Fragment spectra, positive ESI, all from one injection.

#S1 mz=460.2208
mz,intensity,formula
70.0655,34,C4H8N+
72.0811,15,C4H10N+
84.0446,7,C4H6NO+
84.0810,14,C5H10N+
86.0966,38,C5H12N+
110.0714,10,C5H8N3+
120.0809,10,C8H10N+
129.1024,13,C6H13N2O+
314.1839,8,C16H25N3NaO2+
460.2212,100,C25H31N3NaO4+ (precursor)
Call: C25H31N3NaO4+; most likely C25H31N3O4 as [M+Na]+. No structure assigned. RT = 175 s.
Ranked candidates for C25H31N3O4 [M+Na]+: Dicoumaroyl Spermidine, O=C(C=Cc1ccc(O)cc1)NCCCCNCCCNC(=O)C=Cc1ccc(O)cc1 14% | O=C1CC(c2ccc(O)cc2)NCCCN(C(=O)C=Cc2ccc(O)cc2)CCCCN1 13% | Lunarine, O=C1CCC23C=CC(=O)NCCCCNCCCNC(=O)C=Cc4ccc(c2c4)OC3C1 8% | none of these 65%

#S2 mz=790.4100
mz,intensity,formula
70.0655,100,C4H8N+
72.0811,56,C4H10N+
84.0444,33,C4H6NO+
86.0966,41,C5H12N+
101.0712,22,C4H9N2O+
110.0715,20,C5H8N3+
120.0808,62,C8H10N+
129.1024,20,C6H13N2O+
169.0972,34,C8H13N2O2+
169.1341,29,C9H17N2O+
Call: Tentative composition C36H56N9O11+. RT = 164 s.
Ranked candidates for C36H55N9O11 [M+H]+: CC(C)CC(NC(=O)C(C)NC(=O)C1CCCN1C(=O)C(CO)NC(=O)C(CCC(N)=O)NC(=O)C(CCC(N)=O)NC(=O)C(N)Cc1ccccc1)C(=O)O (in silico) 11% | none of these 89%

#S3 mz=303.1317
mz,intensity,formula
70.0655,99,C4H8N+
72.0811,50,C4H10N+
84.0810,77,C5H10N+
86.0966,100,C5H12N+
110.0714,40,
120.0810,33,C8H10N+
129.1022,54,C6H13N2O+
159.0918,86,C10H11N2+
285.1236,47,
303.1312,58,C14H20N2NaO4+ (precursor)
Call: C14H20N2NaO4+; most likely C14H20N2O4 as [M+Na]+. No structure assigned. A better scan would help confirm this. RT = 150 s.
Ranked candidates for C14H20N2O4 [M+Na]+: COC(=O)C(Cc1ccccc1)NC(=O)C(N)C(C)O (in silico) 12% | none of these 88%

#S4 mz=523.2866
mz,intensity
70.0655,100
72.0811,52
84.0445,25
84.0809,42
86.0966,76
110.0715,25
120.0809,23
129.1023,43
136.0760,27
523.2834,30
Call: Low-mass fragments fit 136.0760 C8H10NO+, 129.1023 C6H13N2O+, 120.0809 C8H10N+, 110.0715 C5H8N3+, 86.0966 C5H12N+, 84.0809 C5H10N+, 84.0445 C4H6NO+, 72.0811 C4H10N+, 70.0655 C4H8N+. Often a marker: 136.0760 (tyrosine immonium), 120.0809 (phenylalanine immonium), 110.0715 (histidine immonium); isomers are possible. Candidate ion formulas, none certain: C23H43N2O11+ 0.38. RT = 157 s

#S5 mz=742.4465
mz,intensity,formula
70.0655,26,C4H8N+
84.0445,21,C4H6NO+
86.0966,100,C5H12N+
101.0711,30,C4H9N2O+
129.0661,15,C5H9N2O2+
131.1180,21,C6H15N2O+
239.1143,16,C10H15N4O3+
240.0979,25,C10H14N3O4+
242.1502,25,C11H20N3O3+
257.1248,26,C10H17N4O4+
Call: Tentative composition C38H60N7O8+. A better scan would help confirm this. RT = 177 s

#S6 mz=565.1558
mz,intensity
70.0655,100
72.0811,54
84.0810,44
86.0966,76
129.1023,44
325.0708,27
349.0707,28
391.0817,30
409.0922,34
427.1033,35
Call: Low-mass fragments fit 129.1023 C6H13N2O+, 86.0966 C5H12N+, 84.0810 C5H10N+, 72.0811 C4H10N+, 70.0655 C4H8N+. Often a marker: 86.0966 (leucine or isoleucine immonium), 84.0810 (lysine or pipecolate immonium), 70.0655 (proline immonium); isomers are possible. RT = 165 s

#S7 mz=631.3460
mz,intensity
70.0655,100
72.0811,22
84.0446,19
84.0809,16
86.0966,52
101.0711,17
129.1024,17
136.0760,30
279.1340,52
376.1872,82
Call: Low-mass fragments fit 136.0760 C8H10NO+, 129.1024 C6H13N2O+, 101.0711 C4H9N2O+, 86.0966 C5H12N+, 84.0809 C5H10N+, 84.0446 C4H6NO+, 72.0811 C4H10N+, 70.0655 C4H8N+. Often a marker: 136.0760 (tyrosine immonium), 86.0966 (leucine or isoleucine immonium), 84.0809 (lysine or pipecolate immonium); isomers are possible. RT = 164 s

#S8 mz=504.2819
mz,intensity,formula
70.0655,100,C4H8N+
72.0811,44,C4H10N+
86.0966,44,C5H12N+
120.0810,23,C8H10N+
129.1023,26,C6H13N2O+
144.0658,25,C6H10NO3+
161.0923,53,C6H13N2O3+
217.1339,57,C13H17N2O+
245.1290,51,C14H17N2O2+
260.1606,28,C11H22N3O4+
Call: C25H38N5O6+; most likely C25H37N5O6 as [M+H]+. No structure assigned. Class: Polypeptides. RT = 162 s.
Ranked candidates for C25H37N5O6 [M+H]+: CC(C)CC(N)C(=O)N1CCCC1C(=O)NC(Cc1ccccc1)C(=O)NC(CCC(N)=O)C(=O)O (in silico) 17% | CCC(C)C(N)C(=O)N1CCCC1C(=O)NC(Cc1ccccc1)C(=O)NC(CCC(N)=O)C(=O)O (in silico) 4% | none of these 79%

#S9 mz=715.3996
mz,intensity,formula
70.0655,100,C4H8N+
72.0812,39,C4H10N+
86.0965,45,C5H12N+
129.1025,42,C6H13N2O+
141.1024,49,C7H13N2O+
169.0972,70,C8H13N2O2+
185.0926,48,C8H13N2O3+
185.1286,42,C9H17N2O2+
288.1555,93,C12H22N3O5+
375.1868,42,
Call: Tentative composition C31H55N8O11+. RT = 143 s.
Ranked candidates for C31H54N8O11 [M+H]+: CC(C)CC(N)C(=O)NC(C)C(=O)NCC(=O)NC(C(=O)NC(CO)C(=O)N1CCCC1C(=O)NC(C)C(=O)NC(C(=O)O)C(C)O)C(C)C (in silico) 12% | none of these 88%

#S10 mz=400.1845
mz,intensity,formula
70.0655,41,C4H8N+
72.0811,17,C4H10N+
84.0810,15,C5H10N+
86.0965,25,C5H12N+
110.0714,7,C5H8N3+
120.0809,8,C8H10N+
129.1023,15,C6H13N2O+
210.0739,6,C8H13NNaO4+
309.1292,20,C12H20N3NaO5+•
400.1848,100,C19H27N3NaO5+ (precursor)
Call: Tentative composition C19H27N3NaO5+. A better scan would help confirm this. RT = 159 s

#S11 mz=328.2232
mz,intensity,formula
70.0655,100,C4H8N+
72.0811,13,C4H10N+
84.0810,10,C5H10N+
86.0966,24,C5H12N+
129.1024,8,C6H13N2O+
136.0759,20,C8H10NO+
169.1338,33,C9H17N2O+
183.1495,27,C10H19N2O+
197.1288,13,C10H17N2O2+
211.1445,14,C11H19N2O2+
Call: [M+H]+ of C16H29N3O4; a weak lead is CCC(C)C(NC(=O)C1CCCN1C(=O)C(N)C(C)C)C(=O)O or something close to it. RT = 140 s.
Ranked candidates for C16H29N3O4 [M+H]+: Ile-Pro-Val, CCC(C)C(N)C(=O)N1CCCC1C(=O)NC(C(=O)O)C(C)C 28% | Leu-Pro-Val, CC(C)CC(N)C(=O)N1CCCC1C(=O)NC(C(=O)O)C(C)C 10% | CCC(C)C(NC(=O)C1CCCN1C(=O)C(N)C(C)C)C(=O)O 3% | none of these 59%

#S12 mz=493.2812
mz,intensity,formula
70.0655,54,C4H8N+
72.0811,35,C4H10N+
84.0810,34,C5H10N+
86.0966,48,C5H12N+
110.0714,27,C5H8N3+
129.1024,38,C6H13N2O+
155.1181,34,C8H15N2O+
251.0709,21,C16H11O3+
265.0861,51,C17H13O3+
493.2816,100,C28H37N4O4+ (precursor)
Call: Tentative composition C28H37N4O4+. RT = 160 s.
Ranked candidates for C28H36N4O4 [M+H]+: O=C1C2c3cc(ccc3OC2c2ccc(O)cc2)C2CC(O)=NCCCN1CCCCNCCCN2 21% | none of these 79%

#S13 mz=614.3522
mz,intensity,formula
70.0655,100,C4H8N+
72.0812,35,C4H10N+
86.0965,49,C5H12N+
129.1023,46,C6H13N2O+
157.0973,24,C7H13N2O2+
185.0926,26,C8H13N2O3+
185.1286,28,C9H17N2O2+
187.1079,97,C8H15N2O3+
242.1500,32,C11H20N3O3+
274.1397,42,C11H20N3O5+
Call: C27H48N7O9+; most likely C27H47N7O9 as [M+H]+. No structure assigned. Class: Polypeptides. RT = 141 s.
Ranked candidates for C27H47N7O9 [M+H]+: CC(C)CC(N)C(=O)NC(C)C(=O)NCC(=O)NC(C(=O)NC(CO)C(=O)N1CCCC1C(=O)NC(C)C(=O)O)C(C)C (in silico) 11% | none of these 89%

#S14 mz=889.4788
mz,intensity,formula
70.0655,64,C4H8N+
84.0446,23,C4H6NO+
86.0966,83,C5H12N+
101.0711,52,C4H9N2O+
136.0759,100,C8H10NO+
181.0973,45,C9H13N2O2+
183.1495,73,C10H19N2O+
211.1444,69,C11H19N2O2+
292.1292,33,C14H18N3O4+
470.2986,38,
Call: C41H65N10O12+; most likely C41H64N10O12 as [M+H]+. No structure assigned. Class: Polypeptides. RT = 175 s

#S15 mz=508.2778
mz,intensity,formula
70.0655,100,C4H8N+
72.0811,52,C4H10N+
84.0445,33,C4H6NO+
84.0809,43,C5H10N+
86.0966,67,C5H12N+
110.0714,22,C5H8N3+
120.0807,18,C8H10N+
129.1024,42,C6H13N2O+
136.0757,17,C8H10NO+
250.1165,13,
Call: Tentative composition C24H38N5O7+. This ion alone may not settle the call. RT = 142 s

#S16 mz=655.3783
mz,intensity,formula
70.0655,45,C4H8N+
72.0811,49,C4H10N+
86.0966,100,C5H12N+
101.0711,33,C4H9N2O+
187.1079,74,C8H15N2O3+
239.1142,54,C10H15N4O3+
240.0979,51,C10H14N3O4+
257.1244,36,
353.1822,46,
370.2086,29,
Call: Tentative composition C29H51N8O9+. RT = 147 s

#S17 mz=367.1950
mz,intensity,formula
70.0655,45,C4H8N+
72.0812,42,C4H10N+
84.0446,25,C4H6NO+
84.0810,30,C5H10N+
86.0966,63,C5H12N+
110.0714,17,C5H8N3+
120.0809,12,C8H10N+
129.1023,32,C6H13N2O+
136.0760,8,C8H10NO+
367.1959,100,C15H28N4NaO5+ (precursor)
Call: Tentative composition C15H28N4NaO5+. This ion alone may not settle the call. RT = 139 s

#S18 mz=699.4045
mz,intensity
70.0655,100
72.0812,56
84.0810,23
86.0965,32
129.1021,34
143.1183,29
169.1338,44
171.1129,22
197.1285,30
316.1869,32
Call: Low-mass fragments fit 171.1129 C8H15N2O2+, 169.1338 C9H17N2O+, 143.1183 C7H15N2O+, 129.1021 C6H13N2O+, 86.0965 C5H12N+, 84.0810 C5H10N+, 72.0812 C4H10N+, 70.0655 C4H8N+. Often a marker: 86.0965 (leucine or isoleucine immonium), 84.0810 (lysine or pipecolate immonium), 70.0655 (proline immonium); isomers are possible. RT = 148 s

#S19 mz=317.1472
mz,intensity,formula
70.0655,17,C4H8N+
72.0811,34,C4H10N+
84.0810,28,C5H10N+
86.0966,43,C5H12N+
110.0713,15,
120.0809,16,C8H10N+
129.1025,20,C6H13N2O+
187.1083,8,C8H15N2O3+
219.1340,11,C9H19N2O4+ (C6H3Na lost)
317.1476,100,C15H22N2NaO4+ (precursor)
Call: C15H22N2NaO4+; most likely C15H22N2O4 as [M+Na]+. No structure assigned. This ion alone may not settle the call. RT = 138 s

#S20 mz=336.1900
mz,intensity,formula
70.0655,34,C4H8N+
72.0811,100,C4H10N+
84.0809,22,C5H10N+
86.0966,45,C5H12N+
110.0714,25,C5H8N3+
120.0809,41,C8H10N+
129.1022,18,C6H13N2O+
143.1181,80,C7H15N2O+
166.0865,33,C9H12NO2+
171.1130,37,C8H15N2O2+
Call: [M+H]+ of C17H25N3O4; a weak lead is Ala-Val-Phe, CC(N)C(=O)NC(C(=O)NC(Cc1ccccc1)C(=O)O)C(C)C or something close to it. Class: Polypeptides. RT = 151 s.
Ranked candidates for C17H25N3O4 [M+H]+: Ala-Val-Phe, CC(N)C(=O)NC(C(=O)NC(Cc1ccccc1)C(=O)O)C(C)C 25% | Val-Ala-Phe, CC(NC(=O)C(N)C(C)C)C(=O)NC(Cc1ccccc1)C(=O)O 7% | none of these 68%

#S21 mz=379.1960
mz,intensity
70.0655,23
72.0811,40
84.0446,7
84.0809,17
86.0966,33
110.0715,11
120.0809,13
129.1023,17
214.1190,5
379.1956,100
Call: Low-mass fragments fit 129.1023 C6H13N2O+, 120.0809 C8H10N+, 110.0715 C5H8N3+, 86.0966 C5H12N+, 84.0809 C5H10N+, 84.0446 C4H6NO+, 72.0811 C4H10N+, 70.0655 C4H8N+. Often a marker: 120.0809 (phenylalanine immonium), 110.0715 (histidine immonium), 86.0966 (leucine or isoleucine immonium); isomers are possible. Candidate ion formulas, none certain: C18H27N4O5+ 0.17. RT = 146 s

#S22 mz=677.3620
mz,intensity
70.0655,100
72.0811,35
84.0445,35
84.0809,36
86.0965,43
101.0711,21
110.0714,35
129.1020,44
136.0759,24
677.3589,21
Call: Low-mass fragments fit 136.0759 C8H10NO+, 110.0714 C5H8N3+, 101.0711 C4H9N2O+, 86.0965 C5H12N+, 84.0809 C5H10N+, 84.0445 C4H6NO+, 72.0811 C4H10N+, 70.0655 C4H8N+. Often a marker: 136.0759 (tyrosine immonium), 110.0714 (histidine immonium), 86.0965 (leucine or isoleucine immonium); isomers are possible. RT = 148 s

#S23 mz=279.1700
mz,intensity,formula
56.0500,20,C3H6N+
70.0655,17,C4H8N+
72.0811,44,C4H10N+
86.0966,49,C5H12N+
104.0529,29,
105.0564,14,
106.0487,25,
120.0809,100,C8H10N+
146.1177,21,C7H16NO2+
180.1021,45,C10H14NO2+ (C5H9NO lost)
Call: C15H23N2O3+; most likely C15H22N2O3 as [M+H]+. No structure assigned. Class: Carboxylic acids and derivatives. RT = 177 s.
Ranked candidates for C15H22N2O3 [M+H]+: COC(=O)C(Cc1ccccc1)NC(=O)C(N)C(C)C 20% | H-Leu-Phe-OH, CC(C)CC(N)C(=O)NC(Cc1ccccc1)C(=O)O 3% | none of these 77%

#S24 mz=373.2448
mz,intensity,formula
70.0655,13,C4H8N+
72.0811,8,C4H10N+
84.0445,5,C4H6NO+
86.0966,100,C5H12N+
129.1023,7,C6H13N2O+
131.1180,22,C6H15N2O+
136.0759,9,C8H10NO+
225.1237,8,C11H17N2O3+
242.1501,27,C11H20N3O3+
243.1335,10,C11H19N2O4+
Call: [M+H]+ of C17H32N4O5; a weak lead is Gln-Leu-Ile, CCC(C)C(NC(=O)C(CC(C)C)NC(=O)C(N)CCC(N)=O)C(=O)O or something close to it. RT = 167 s

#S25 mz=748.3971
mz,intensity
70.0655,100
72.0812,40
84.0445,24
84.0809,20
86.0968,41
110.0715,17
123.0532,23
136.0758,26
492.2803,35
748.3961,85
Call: Low-mass fragments fit 136.0758 C8H10NO+, 110.0715 C5H8N3+, 86.0968 C5H12N+, 84.0809 C5H10N+, 84.0445 C4H6NO+, 72.0812 C4H10N+, 70.0655 C4H8N+. Often a marker: 136.0758 (tyrosine immonium), 110.0715 (histidine immonium), 86.0968 (leucine or isoleucine immonium); isomers are possible. RT = 161 s

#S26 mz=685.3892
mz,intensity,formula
70.0655,100,C4H8N+
72.0812,48,C4H10N+
84.0447,21,C4H6NO+
84.0809,37,C5H10N+
86.0965,65,C5H12N+
110.0714,27,C5H8N3+
120.0806,7,C8H10N+
129.1023,30,C6H13N2O+
136.0759,9,C8H10NO+
141.1029,8,C7H13N2O+
Call: Tentative composition C30H53N8O10+. This ion alone may not settle the call. RT = 156 s

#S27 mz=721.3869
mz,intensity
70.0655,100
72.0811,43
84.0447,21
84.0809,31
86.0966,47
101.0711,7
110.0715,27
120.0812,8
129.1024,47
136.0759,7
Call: Low-mass fragments fit 136.0759 C8H10NO+, 129.1024 C6H13N2O+, 120.0812 C8H10N+, 110.0715 C5H8N3+, 101.0711 C4H9N2O+, 86.0966 C5H12N+, 84.0809 C5H10N+, 84.0447 C4H6NO+, 72.0811 C4H10N+, 70.0655 C4H8N+. Often a marker: 110.0715 (histidine immonium), 86.0966 (leucine or isoleucine immonium), 84.0809 (lysine or pipecolate immonium); isomers are possible. RT = 166 s

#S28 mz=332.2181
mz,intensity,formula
60.0449,7,C2H6NO+
70.0655,12,C4H8N+
72.0811,7,C4H10N+
86.0966,100,C5H12N+
120.0809,6,C8H10N+
129.1026,6,C6H13N2O+
132.1021,12,C6H14NO2+
173.1286,32,C8H17N2O2+
201.1236,22,C9H17N2O3+
219.1343,26,C9H19N2O4+
Call: [M+H]+ of C15H29N3O5; a weak lead is Leu-Ser-Ile, CCC(C)C(NC(=O)C(CO)NC(=O)C(N)CC(C)C)C(=O)O or something close to it. RT = 163 s.
Ranked candidates for C15H29N3O5 [M+H]+: Ile-Ser-Ile, CCC(C)C(N)C(=O)NC(CO)C(=O)NC(C(=O)O)C(C)CC 11% | Leu-Ser-Leu, CC(C)CC(N)C(=O)NC(CO)C(=O)NC(CC(C)C)C(=O)O 6% | Ile-Ser-Leu, CCC(C)C(N)C(=O)NC(CO)C(=O)NC(CC(C)C)C(=O)O 4% | Leu-Ser-Ile, CCC(C)C(NC(=O)C(CO)NC(=O)C(N)CC(C)C)C(=O)O 4% | none of these 75%

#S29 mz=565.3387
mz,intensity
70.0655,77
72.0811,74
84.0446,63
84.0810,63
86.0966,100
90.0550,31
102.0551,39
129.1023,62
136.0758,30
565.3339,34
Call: Low-mass fragments fit 136.0758 C8H10NO+, 129.1023 C6H13N2O+, 102.0551 C4H8NO2+, 90.0550 C3H8NO2+, 86.0966 C5H12N+, 84.0810 C5H10N+, 84.0446 C4H6NO+, 72.0811 C4H10N+, 70.0655 C4H8N+. Often a marker: 136.0758 (tyrosine immonium), 86.0966 (leucine or isoleucine immonium), 84.0810 (lysine or pipecolate immonium); isomers are possible. Candidate ion formulas, none certain: C32H45N4O5+ 0.14. RT = 172 s

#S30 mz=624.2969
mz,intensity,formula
70.0655,69,C4H8N+
72.0812,13,C4H10N+
84.0446,14,C4H6NO+
84.0812,13,C5H10N+
86.0965,27,C5H12N+
110.0714,42,C5H8N3+
129.1021,26,C6H13N2O+
166.0608,9,C7H8N3O2+
298.7780,8,
624.2966,100,C25H43N7NaO10+ (precursor)
Call: Tentative composition C25H43N7NaO10+. This ion alone may not settle the call. RT = 138 s

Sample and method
Organism: Mus musculus
Mass spectrometer: Q Exactive
Extract: methanol-water (1:1)
Method: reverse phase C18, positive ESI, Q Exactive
Material: stomach
Dataset: ABX 3D Mouse Plates 1-16
MassIVE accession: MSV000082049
